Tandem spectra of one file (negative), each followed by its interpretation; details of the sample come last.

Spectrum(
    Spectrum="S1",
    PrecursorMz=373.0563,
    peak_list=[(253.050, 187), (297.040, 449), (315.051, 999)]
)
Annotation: Ion C18H13O9-, likely [M-H]- of C18H14O9; structure open. Confidence 0.77.
Peaks: 253.050 C15H9O4- loss of C3H4O5 | 297.040 C16H9O6- loss of C2H4O3 | 315.051 C16H11O7- loss of C2H2O2

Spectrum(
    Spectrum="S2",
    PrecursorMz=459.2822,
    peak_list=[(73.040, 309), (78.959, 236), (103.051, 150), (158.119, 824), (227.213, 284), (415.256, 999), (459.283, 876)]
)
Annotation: Ion C21H39N4O7-, likely [M-H]- of C21H40N4O7; structure open. Confidence 0.80.
Peaks: 73.040 C2H5N2O- | 103.051 C3H7N2O2- | 158.119 C8H16NO2- | 227.213 C13H27N2O- | 415.256 C19H35N4O6- loss of C2H4O | 459.283 C21H39N4O7- (precursor)

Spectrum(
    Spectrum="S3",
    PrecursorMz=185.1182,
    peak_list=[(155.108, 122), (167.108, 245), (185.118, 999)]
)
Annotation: Ion C10H17O3-, likely [M-H]- of C10H18O3; structure open. Confidence 0.96.
Peaks: 155.108 C9H15O2- loss of CH2O | 167.108 C10H15O2- loss of H2O | 185.118 C10H17O3- (precursor)

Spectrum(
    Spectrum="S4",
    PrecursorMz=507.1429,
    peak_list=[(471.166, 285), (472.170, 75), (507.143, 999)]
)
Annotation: Tentative composition C25H28ClO9-. Another ion of the same compound would help confirm this. Confidence 0.89.
Peaks: 471.166 C25H27O9- loss of HCl | 507.143 C25H28ClO9- (precursor)

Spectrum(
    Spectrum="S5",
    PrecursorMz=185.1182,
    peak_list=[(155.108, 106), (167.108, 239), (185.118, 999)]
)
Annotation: Ion C10H17O3-, likely [M-H]- of C10H18O3; structure open. Confidence 0.96.
Peaks: 155.108 C9H15O2- loss of CH2O | 167.108 C10H15O2- loss of H2O | 185.118 C10H17O3- (precursor)

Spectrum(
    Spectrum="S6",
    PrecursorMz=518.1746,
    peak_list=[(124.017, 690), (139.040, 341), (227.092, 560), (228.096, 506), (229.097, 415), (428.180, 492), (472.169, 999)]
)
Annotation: Composition C26H29O11-; not identified further. What was isolated is the M+1 isotope of that ion.

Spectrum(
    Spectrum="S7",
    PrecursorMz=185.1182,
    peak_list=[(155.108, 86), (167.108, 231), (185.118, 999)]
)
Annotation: Ion C10H17O3-, likely [M-H]- of C10H18O3; structure open. Confidence 0.96.
Peaks: 155.108 C9H15O2- loss of CH2O | 167.108 C10H15O2- loss of H2O | 185.118 C10H17O3- (precursor)

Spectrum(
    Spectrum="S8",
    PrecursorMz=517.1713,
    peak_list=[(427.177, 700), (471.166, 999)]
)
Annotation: Composition C26H29O11-; not identified further. Confidence 0.99.
Peaks: 427.177 C24H27O7- loss of C2H2O4 | 471.166 C25H27O9- loss of CH2O2

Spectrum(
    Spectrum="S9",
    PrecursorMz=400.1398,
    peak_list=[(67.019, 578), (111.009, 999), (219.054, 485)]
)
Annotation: Tentative composition C21H22NO7-. Confidence 0.77.
Peaks: 67.019 C4H3O- | 111.009 C5H3O3- | 219.054 C11H9NO4-•

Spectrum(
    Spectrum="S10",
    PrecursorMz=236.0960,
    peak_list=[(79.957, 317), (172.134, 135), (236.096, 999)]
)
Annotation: Ion C9H18NO4S-, likely [M-H]- of C9H19NO4S; structure open. Confidence 0.99.
Chance of each structure for C9H19NO4S [M-H]-: (dibutylamino)-oxomethanesulfonic acid, CCCCN(CCCC)C(=O)S(=O)(=O)O: 11% | not listed: 89%
Peaks: 172.134 C9H18NO2- loss of O2S | 236.096 C9H18NO4S- (precursor)

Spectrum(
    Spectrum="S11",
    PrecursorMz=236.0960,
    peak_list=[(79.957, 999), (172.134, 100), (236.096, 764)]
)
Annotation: Ion C9H18NO4S-, likely [M-H]- of C9H19NO4S; structure open. Confidence 0.99.
Chance of each structure for C9H19NO4S [M-H]-: (dibutylamino)-oxomethanesulfonic acid, CCCCN(CCCC)C(=O)S(=O)(=O)O: 11% | not listed: 89%
Peaks: 172.134 C9H18NO2- loss of O2S | 236.096 C9H18NO4S- (precursor)

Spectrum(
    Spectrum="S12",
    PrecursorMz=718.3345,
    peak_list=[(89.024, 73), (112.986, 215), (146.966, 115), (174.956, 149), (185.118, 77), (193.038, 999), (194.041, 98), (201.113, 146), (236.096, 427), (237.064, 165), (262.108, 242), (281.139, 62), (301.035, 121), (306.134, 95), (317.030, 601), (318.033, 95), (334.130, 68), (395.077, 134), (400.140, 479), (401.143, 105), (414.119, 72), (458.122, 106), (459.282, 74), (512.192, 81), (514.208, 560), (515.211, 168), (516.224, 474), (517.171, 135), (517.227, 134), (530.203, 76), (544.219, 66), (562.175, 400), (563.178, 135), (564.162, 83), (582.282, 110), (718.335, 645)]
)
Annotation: Low-mass fragments fit 89.024 C3H5O3-.

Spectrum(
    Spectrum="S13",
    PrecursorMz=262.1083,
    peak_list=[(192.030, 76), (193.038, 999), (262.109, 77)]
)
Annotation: Tentative composition C14H16NO4-. This scan alone may not settle the call. Confidence 0.82.
Peaks: 192.030 C9H6NO4- loss of C5H10 | 193.038 C9H7NO4-• | 262.109 C14H16NO4- (precursor)

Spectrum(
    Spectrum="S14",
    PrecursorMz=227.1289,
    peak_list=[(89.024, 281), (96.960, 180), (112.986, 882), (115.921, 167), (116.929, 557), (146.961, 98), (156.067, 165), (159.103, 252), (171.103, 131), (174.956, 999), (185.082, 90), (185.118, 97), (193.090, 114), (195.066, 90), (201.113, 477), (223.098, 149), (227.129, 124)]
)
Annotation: Low-mass fragments fit 171.103 C9H15O3-, 159.103 C8H15O3-, 156.067 C7H10NO3-, 89.024 C3H5O3-.

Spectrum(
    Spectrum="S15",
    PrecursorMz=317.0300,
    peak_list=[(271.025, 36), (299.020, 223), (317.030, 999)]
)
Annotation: Composition C15H9O8-; not identified further. Class: Anthracenes. Confidence 1.00.

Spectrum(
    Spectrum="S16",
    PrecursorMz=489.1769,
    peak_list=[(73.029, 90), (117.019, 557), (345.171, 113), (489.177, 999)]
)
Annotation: Tentative composition C25H29O10-. Confidence 0.81.
Peaks: 73.029 C3H5O2- | 117.019 C4H5O4- | 345.171 C20H25O5- loss of C5H4O5 | 489.177 C25H29O10- (precursor)
